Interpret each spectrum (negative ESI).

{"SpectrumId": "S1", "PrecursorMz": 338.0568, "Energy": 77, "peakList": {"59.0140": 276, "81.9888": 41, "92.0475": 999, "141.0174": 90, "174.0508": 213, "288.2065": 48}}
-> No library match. Formula: undetermined. Observed at 9.0 min.

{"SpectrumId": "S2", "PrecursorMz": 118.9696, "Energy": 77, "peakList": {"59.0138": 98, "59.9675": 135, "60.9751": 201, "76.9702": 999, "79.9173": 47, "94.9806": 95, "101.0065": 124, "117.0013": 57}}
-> Reads as inorganic or metal-containing ion. Observed at 9.0 min.

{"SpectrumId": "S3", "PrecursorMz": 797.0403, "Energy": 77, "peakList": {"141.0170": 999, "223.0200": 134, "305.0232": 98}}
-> Likely salt cluster ion: C20H30O20Na9-. Observed at 9.0 min.

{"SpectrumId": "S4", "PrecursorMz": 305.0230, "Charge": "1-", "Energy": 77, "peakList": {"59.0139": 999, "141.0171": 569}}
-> Likely salt cluster ion: C8H12O8Na3-. Observed at 9.0 min.

{"SpectrumId": "S5", "PrecursorMz": 265.0749, "Charge": "1-", "Energy": 77, "peakList": {"59.0138": [999, "C2H3O2-"], "65.3563": 188, "111.4491": 196, "153.3748": 200, "201.1980": 181}}
-> Composition C10H17O6S-; not identified further. A better scan would help confirm this. Observed at 9.0 min.

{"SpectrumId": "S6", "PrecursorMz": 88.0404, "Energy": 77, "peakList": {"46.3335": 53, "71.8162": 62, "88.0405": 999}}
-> Composition C3H6NO2-; not identified further. A better scan would help confirm this. Observed at 9.0 min.

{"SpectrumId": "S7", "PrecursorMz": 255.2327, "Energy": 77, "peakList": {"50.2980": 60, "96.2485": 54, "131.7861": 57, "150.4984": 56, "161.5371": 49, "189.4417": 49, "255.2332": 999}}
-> Tentative composition C16H31O2-. A better scan would help confirm this. Observed at 9.0 min.

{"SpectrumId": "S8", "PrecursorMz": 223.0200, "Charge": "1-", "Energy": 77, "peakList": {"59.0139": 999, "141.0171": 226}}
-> Likely salt cluster ion: C6H9O6Na2-. Observed at 9.0 min.

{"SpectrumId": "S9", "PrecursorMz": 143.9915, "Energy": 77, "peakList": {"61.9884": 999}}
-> Likely salt cluster ion: C2H3NO5Na-. Observed at 9.0 min.

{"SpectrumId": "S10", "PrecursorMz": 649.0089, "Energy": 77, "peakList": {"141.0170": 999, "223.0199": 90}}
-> Likely salt cluster ion: C14H24O18PNa6-. A better scan would help confirm this. Observed at 9.0 min.

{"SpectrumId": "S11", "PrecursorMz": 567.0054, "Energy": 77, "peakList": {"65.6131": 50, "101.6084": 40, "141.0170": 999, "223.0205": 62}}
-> Tentative composition C11H18N6O15P3-. Observed at 9.1 min.
Possible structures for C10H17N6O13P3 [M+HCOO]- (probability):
5'-Guanylyl imidodiphosphate, N=c1nc(O)c2ncn(C3OC(COP(=O)(O)OP(=O)(O)NP(=O)(O)O)C(O)C3O)c2[nH]1 (0.37)
none of these (0.63)

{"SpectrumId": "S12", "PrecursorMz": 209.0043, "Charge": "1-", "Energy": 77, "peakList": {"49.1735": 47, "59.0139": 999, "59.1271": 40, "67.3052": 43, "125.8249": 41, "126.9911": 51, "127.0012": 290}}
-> Likely salt cluster ion: C5H7O6Na2-. A better scan would help confirm this. Observed at 9.1 min.

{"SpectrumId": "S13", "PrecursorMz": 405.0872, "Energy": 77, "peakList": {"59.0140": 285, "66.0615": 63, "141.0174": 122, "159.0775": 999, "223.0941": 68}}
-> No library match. Formula: undetermined. Observed at 9.1 min.

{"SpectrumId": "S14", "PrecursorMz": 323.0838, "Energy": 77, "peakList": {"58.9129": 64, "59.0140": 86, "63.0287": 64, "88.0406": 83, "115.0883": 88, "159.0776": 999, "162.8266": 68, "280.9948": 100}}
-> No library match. Candidate ion formulas, none certain: C18H12FN2O3- (63% of fragment height). Observed at 9.1 min.

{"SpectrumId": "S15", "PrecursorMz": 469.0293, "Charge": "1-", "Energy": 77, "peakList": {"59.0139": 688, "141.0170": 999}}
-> Likely salt cluster ion: C12H18O12Na5-. Observed at 9.1 min.

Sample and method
Source: Escherichia coli
MS platform: Thermo Orbitrap Exploris 240
Preparation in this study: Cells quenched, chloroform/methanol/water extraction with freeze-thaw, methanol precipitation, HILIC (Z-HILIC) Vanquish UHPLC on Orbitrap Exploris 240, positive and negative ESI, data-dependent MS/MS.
Time: 4 h
Strain: clinical isolate
Material: bacterial cell pellet
Treatment: untreated growth control
Title: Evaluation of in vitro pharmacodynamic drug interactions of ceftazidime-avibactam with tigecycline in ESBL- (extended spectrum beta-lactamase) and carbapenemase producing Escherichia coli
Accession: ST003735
